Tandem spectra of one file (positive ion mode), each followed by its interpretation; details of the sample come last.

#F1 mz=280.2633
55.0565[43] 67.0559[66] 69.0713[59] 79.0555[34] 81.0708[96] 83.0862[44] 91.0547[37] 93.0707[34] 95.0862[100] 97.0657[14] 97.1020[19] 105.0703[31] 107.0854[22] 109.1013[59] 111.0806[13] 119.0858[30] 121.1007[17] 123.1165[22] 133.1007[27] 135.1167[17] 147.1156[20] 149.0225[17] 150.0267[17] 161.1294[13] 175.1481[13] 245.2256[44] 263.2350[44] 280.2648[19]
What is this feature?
Ion formula C18H34NO+; adduct and structure open. Class: Fatty Acyls. Estimated probability 1.00. It comes off at 437 s.
Fragment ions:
81.0708 = C6H9+
83.0862 = C6H11+
91.0547 = C7H7+
93.0707 = C7H9+
95.0862 = C7H11+
97.0657 = C6H9O+
97.1020 = C7H13+
105.0703 = C8H9+
107.0854 = C8H11+
109.1013 = C8H13+
111.0806 = C7H11O+
119.0858 = C9H11+
121.1007 = C9H13+
123.1165 = C9H15+
133.1007 = C10H13+
135.1167 = C10H15+
245.2256 = C18H29+ (H2O + NH3 lost)
280.2648 = precursor

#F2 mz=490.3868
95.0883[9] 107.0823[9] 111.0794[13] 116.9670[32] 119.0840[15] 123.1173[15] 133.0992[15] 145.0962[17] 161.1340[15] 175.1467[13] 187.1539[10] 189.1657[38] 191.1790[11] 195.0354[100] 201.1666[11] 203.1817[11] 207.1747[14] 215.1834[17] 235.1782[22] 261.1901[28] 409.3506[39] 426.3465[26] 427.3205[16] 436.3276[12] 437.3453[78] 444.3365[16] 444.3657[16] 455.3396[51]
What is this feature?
Ion formula C30H52NO4+; adduct and structure open. This scan alone may not settle the call. Much of the strong signal is not assigned to this ion. It comes off at 439 s.

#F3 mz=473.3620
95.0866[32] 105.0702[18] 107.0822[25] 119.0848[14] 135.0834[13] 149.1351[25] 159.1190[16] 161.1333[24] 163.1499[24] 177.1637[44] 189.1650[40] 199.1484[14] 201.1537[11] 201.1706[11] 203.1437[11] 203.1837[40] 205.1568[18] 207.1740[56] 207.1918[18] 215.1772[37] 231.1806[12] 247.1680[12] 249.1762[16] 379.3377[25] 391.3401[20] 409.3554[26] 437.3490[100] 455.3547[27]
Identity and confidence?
Ion formula C30H49O4+; adduct and structure open. Much of the strong signal is not assigned to this ion. It comes off at 439 s.

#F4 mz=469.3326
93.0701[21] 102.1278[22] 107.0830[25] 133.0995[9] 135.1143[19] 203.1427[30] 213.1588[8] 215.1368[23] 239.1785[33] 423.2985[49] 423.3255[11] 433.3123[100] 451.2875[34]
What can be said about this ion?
Tentative composition C30H45O4+. Estimated probability 0.81. It comes off at 440 s.
Fragment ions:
93.0701 = C7H9+
203.1427 = C14H19O+
239.1785 = C18H23+
423.3255 = C29H43O2+ (CH2O2 lost)
433.3123 = C30H41O2+ (2 H2O lost)

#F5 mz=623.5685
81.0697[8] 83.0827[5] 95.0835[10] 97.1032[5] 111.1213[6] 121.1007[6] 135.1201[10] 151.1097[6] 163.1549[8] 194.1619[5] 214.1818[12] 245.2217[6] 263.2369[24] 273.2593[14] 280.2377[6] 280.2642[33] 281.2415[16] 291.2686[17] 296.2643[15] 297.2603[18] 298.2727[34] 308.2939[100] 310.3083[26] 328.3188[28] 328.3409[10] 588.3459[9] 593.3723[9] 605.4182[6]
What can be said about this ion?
Small ions: 163.1549 C6H19N4O+, 121.1007 C9H13+, 81.0697 C6H9+. It comes off at 440 s.

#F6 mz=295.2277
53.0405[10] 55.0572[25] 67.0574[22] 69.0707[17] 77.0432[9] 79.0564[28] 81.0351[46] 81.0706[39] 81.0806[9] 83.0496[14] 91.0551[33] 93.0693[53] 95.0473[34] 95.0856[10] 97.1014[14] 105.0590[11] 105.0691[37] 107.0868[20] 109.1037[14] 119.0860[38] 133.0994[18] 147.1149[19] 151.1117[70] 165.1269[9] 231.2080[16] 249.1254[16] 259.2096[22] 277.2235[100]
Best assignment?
Ion formula C18H31O3+; adduct and structure open. It comes off at 440 s.

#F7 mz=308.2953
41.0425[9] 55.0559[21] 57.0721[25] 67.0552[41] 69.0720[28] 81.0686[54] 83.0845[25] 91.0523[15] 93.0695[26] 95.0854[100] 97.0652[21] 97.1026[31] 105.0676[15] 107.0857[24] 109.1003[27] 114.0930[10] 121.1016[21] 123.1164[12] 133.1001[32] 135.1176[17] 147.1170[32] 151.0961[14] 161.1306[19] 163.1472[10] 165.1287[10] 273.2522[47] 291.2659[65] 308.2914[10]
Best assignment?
Ion formula C20H38NO+; adduct and structure open. This scan alone may not settle the call. It comes off at 440 s.

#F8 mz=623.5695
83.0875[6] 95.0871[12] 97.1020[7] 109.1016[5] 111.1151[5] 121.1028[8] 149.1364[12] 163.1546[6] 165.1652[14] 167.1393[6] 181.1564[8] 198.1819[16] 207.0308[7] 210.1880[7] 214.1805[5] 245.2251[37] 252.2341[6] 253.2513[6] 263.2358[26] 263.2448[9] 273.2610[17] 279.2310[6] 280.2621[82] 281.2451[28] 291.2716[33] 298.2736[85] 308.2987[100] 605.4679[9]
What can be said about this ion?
Small ions: 163.1546 C6H19N4O+, 109.1016 C8H13+, 97.1020 C7H13+. It comes off at 443 s.

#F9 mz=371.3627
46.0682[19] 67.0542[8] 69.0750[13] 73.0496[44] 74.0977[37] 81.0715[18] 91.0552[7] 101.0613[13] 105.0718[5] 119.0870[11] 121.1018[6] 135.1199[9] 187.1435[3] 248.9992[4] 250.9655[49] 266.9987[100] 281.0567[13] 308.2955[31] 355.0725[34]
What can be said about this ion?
Reads as siloxane background ion. Estimated probability 0.95. It comes off at 444 s.

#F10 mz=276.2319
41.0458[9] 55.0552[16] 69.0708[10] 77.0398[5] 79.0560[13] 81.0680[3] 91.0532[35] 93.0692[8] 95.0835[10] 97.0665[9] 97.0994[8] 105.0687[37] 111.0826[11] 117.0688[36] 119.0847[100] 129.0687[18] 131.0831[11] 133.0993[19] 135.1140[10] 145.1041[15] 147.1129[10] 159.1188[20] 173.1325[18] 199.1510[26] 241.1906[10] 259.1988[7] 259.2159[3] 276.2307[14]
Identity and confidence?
Ion formula C18H30NO+; adduct and structure open. This scan alone may not settle the call. It comes off at 445 s.

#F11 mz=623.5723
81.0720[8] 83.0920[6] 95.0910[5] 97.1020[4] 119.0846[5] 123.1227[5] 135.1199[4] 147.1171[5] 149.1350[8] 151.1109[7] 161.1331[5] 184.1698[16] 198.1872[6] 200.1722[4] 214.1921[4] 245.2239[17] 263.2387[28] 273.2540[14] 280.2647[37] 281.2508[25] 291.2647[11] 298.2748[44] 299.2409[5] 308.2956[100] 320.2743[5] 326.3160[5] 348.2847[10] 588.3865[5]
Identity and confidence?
Tentative formulas, best first: C38H75N2O4+, score 0.74. If C38H75N2O4+: main product ions: 308.2956 C20H38NO+, 298.2748 C18H36NO2+, 291.2647 C15H35N2O3+, 280.2647 C18H34NO+, 273.2540 C15H33N2O2+, 263.2387 C18H31O+, 245.2239 C13H29N2O2+, 184.1698 C11H22NO+, 161.1331 C12H17+, 151.1109 C10H15O+, 147.1171 C11H15+, 119.0846 C9H11+, 97.1020 C7H13+. It comes off at 445 s.

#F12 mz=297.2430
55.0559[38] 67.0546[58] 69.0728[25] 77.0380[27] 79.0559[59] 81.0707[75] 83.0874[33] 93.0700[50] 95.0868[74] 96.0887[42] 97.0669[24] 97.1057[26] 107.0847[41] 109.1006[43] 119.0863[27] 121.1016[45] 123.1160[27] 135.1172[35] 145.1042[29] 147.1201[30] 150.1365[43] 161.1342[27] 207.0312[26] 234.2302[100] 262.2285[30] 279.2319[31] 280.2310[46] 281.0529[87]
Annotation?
Ion formula C18H33O3+; adduct and structure open. Much of the strong signal is not assigned to this ion. It comes off at 448 s.

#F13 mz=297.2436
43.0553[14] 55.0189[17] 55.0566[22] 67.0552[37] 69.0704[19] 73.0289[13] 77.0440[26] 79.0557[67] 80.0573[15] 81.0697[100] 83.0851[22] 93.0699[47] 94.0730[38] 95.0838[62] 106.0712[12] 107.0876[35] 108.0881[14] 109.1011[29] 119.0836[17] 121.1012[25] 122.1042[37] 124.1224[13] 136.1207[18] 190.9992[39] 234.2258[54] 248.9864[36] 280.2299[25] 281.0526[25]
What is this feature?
Ion formula C18H33O3+; adduct and structure open. Much of the strong signal is not assigned to this ion. It comes off at 449 s.

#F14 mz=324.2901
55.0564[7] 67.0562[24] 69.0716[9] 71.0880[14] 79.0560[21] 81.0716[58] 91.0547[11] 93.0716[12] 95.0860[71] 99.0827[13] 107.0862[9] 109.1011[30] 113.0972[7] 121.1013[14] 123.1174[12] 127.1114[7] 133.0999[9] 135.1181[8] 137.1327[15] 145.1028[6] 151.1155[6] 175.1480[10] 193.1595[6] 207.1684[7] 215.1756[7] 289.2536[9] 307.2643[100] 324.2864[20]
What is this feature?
C20H38NO2+; most likely C20H34O2 as [M+NH4]+. No structure assigned. Estimated probability 0.82. It comes off at 449 s.
Fragment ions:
91.0547 = C7H7+
95.0860 = C7H11+
107.0862 = C8H11+
109.1011 = C8H13+
113.0972 = C7H13O+
121.1013 = C9H13+
123.1174 = C9H15+
127.1114 = C8H15O+
137.1327 = C10H17+
175.1480 = C13H19+
193.1595 = C13H21O+
289.2536 = C20H33O+ (H2O + NH3 lost)
307.2643 = C20H35O2+ (NH3 lost)
324.2864 = precursor

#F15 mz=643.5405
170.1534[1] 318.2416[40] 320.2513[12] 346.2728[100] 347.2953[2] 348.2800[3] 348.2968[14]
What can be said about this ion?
Tentative formulas, best first: C40H71N2O4+, score 0.09. It comes off at 450 s.

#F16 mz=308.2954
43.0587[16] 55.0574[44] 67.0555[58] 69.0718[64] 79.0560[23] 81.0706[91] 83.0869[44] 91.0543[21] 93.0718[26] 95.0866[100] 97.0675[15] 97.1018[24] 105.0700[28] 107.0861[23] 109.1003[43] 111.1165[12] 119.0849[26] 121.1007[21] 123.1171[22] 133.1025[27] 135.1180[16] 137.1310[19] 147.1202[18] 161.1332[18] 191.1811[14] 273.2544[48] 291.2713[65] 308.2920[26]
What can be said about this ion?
Ion formula C20H38NO+; adduct and structure open. This scan alone may not settle the call. It comes off at 450 s.

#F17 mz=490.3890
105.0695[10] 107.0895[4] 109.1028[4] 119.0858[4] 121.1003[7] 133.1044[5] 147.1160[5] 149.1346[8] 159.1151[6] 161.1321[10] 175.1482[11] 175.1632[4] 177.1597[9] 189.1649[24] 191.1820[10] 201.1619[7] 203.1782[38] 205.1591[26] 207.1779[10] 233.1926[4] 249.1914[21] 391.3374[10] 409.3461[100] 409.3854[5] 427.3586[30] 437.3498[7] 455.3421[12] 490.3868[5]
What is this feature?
[M+NH4]+ of C30H48O4; probably Maslinic acid, CC1(C)CCC2(C(=O)O)CCC3(C)C(=CCC4C5(C)CC(O)C(O)C(C)(C)C5CCC43C)C2C1 or a near isomer. Class: Prenol lipids. Estimated probability 0.75. It comes off at 451 s.
Fragment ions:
105.0695 = C8H9+
119.0858 = C9H11+
121.1003 = C9H13+
147.1160 = C11H15+
161.1321 = C12H17+
175.1482 = C13H19+
189.1649 = C14H21+
203.1782 = C15H23+
205.1591 = C14H21O+
391.3374 = C29H43+ (CH9NO4 lost)
409.3461 = C29H45O+ (CH7NO3 lost)
427.3586 = C29H47O2+ (CH5NO2 lost)
490.3868 = precursor
Structure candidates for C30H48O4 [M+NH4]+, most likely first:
Maslinic acid, CC1(C)CCC2(C(=O)O)CCC3(C)C(=CCC4C5(C)CC(O)C(O)C(C)(C)C5CCC43C)C2C1 (32%)
Corosolic acid, CC1CCC2(C(=O)O)CCC3(C)C(=CCC4C5(C)CC(O)C(O)C(C)(C)C5CCC43C)C2C1C (20%)
not listed (48%)

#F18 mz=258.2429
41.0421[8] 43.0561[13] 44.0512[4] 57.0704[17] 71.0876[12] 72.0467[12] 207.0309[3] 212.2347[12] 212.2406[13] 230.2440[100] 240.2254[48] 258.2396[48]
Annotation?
Ion formula C15H32NO2+; adduct and structure open. This scan alone may not settle the call. It comes off at 451 s.

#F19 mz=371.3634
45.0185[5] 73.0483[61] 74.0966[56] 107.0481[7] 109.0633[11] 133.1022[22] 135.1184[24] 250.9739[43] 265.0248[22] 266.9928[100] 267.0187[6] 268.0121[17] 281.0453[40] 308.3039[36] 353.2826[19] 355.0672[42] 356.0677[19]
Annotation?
Reads as siloxane background ion. This scan alone may not settle the call. Estimated probability 0.93. It comes off at 451 s.

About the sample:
Source given for the study: unidentified soil organisms
MS platform: TripleTOF 5600
Study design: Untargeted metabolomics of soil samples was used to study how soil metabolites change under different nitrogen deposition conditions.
Material: soil
Method: positive mode, TripleTOF 5600
Dataset: Nitrogen deposition soil samples
